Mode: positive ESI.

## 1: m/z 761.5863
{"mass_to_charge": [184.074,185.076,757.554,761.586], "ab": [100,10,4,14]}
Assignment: Probably PC 34:1, C42H82NO8P, as [M+H]+. The selected precursor is its M+1 isotope peak. Estimated probability 0.73. Retention 961 s.

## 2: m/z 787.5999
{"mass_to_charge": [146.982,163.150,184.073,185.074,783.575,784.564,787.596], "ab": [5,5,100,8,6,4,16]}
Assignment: Ion formula probably C44H85NO8P+. The selected precursor is its M+1 isotope peak. Estimated probability 0.63. Retention 919 s.

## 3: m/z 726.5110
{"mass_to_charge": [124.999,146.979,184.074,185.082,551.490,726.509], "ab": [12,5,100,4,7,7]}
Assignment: A weak lead: PC 32:4, C40H72NO8P, [M+H]+. Estimated probability 0.68. Retention 849 s.

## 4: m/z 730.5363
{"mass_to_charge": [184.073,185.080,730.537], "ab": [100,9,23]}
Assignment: Likely formula C40H76NO8P ([M+H]+, ion C40H77NO8P+). Estimated probability 0.73. Retention 915 s.

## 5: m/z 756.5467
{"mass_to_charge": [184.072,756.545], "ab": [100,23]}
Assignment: Likely formula C42H78NO8P ([M+H]+, ion C42H79NO8P+). Likely class: Glycerophospholipids. A better scan would help confirm this. Estimated probability 0.88. Retention 984 s.

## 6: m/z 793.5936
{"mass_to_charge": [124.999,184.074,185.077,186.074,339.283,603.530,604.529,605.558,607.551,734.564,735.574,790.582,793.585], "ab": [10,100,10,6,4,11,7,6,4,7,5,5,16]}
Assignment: A weak lead: PC O-38:6, C46H82NO7P, [M+H]+. The selected precursor is its M+1 isotope peak. Estimated probability 0.58. Retention 970 s.

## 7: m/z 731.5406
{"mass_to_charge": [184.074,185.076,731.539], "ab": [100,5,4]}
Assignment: Ion formula probably C39H76N2O8P+. A better scan would help confirm this. Estimated probability 0.69. Retention 922 s.

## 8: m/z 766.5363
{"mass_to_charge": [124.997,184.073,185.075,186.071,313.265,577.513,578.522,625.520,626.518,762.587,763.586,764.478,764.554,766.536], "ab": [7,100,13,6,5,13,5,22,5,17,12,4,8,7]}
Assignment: Ion formula probably C43H77NO8P+. Likely class: Glycerophospholipids. Estimated probability 0.82. Retention 954 s.
Annotated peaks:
m/z 766.536 precursor
m/z 625.520 C41H69O4+

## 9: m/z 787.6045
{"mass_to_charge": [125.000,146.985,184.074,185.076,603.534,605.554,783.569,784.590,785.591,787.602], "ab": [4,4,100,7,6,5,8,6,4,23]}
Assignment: Ion formula probably C44H85NO8P+. The selected precursor is its M+1 isotope peak. Estimated probability 0.82. Retention 855 s.

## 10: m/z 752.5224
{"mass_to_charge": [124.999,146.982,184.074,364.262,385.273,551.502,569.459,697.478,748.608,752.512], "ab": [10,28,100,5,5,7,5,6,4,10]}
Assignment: Likely formula C42H74NO8P ([M+H]+, ion C42H75NO8P+). A better scan would help confirm this. Estimated probability 0.70. Retention 855 s.
Annotated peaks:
m/z 697.478 C39H70O8P+
m/z 551.502 C35H67O4+

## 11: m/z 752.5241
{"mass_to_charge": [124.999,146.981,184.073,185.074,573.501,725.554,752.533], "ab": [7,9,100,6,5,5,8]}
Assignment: Likely formula C42H74NO8P ([M+H]+, ion C42H75NO8P+). A better scan would help confirm this. Estimated probability 0.71. Retention 942 s.

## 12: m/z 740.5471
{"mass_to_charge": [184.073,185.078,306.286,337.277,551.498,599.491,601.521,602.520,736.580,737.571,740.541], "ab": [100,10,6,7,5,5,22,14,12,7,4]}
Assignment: Ion formula probably C40H80NNaO7P+. This ion alone may not settle the call. Estimated probability 0.66. Retention 967 s.

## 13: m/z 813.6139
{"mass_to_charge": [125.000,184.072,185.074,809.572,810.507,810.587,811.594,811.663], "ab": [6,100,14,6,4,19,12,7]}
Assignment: Likely formula C45H82NO8P ([M+NH4]+, ion C45H86N2O8P+). Estimated probability 0.85. Retention 971 s.

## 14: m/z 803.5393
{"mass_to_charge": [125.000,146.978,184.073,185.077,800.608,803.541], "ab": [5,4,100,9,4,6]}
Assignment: A weak lead: PC 38:8, C46H76NO8P, [M+H]+. The selected precursor is its M+1 isotope peak. Estimated probability 0.66. Retention 845 s.

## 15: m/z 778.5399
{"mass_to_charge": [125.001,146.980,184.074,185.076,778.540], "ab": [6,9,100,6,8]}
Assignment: Likely formula C44H76NO8P ([M+H]+, ion C44H77NO8P+). A better scan would help confirm this. Estimated probability 0.88. Retention 941 s.

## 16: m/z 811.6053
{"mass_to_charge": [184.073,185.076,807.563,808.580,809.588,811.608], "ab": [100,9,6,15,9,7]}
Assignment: A weak lead: PC 38:4, C46H84NO8P, [M+H]+. The selected precursor is its M+1 isotope peak. Estimated probability 0.68. Retention 964 s.

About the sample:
Species: Homo sapiens
MS platform: maXis
Preparation in this study: Tissue sections extracted with ethyl acetate:methanol:water 2:2:1 (1 ml/g), dried, analysed by LC-MS/MS on a maXis high-resolution QTOF.
Material: lung tissue
Extract: ethyl acetate:methanol:water 2:2:1
Clinical group: cystic fibrosis
Dataset: Cystic Fibrosis Human lung tissue
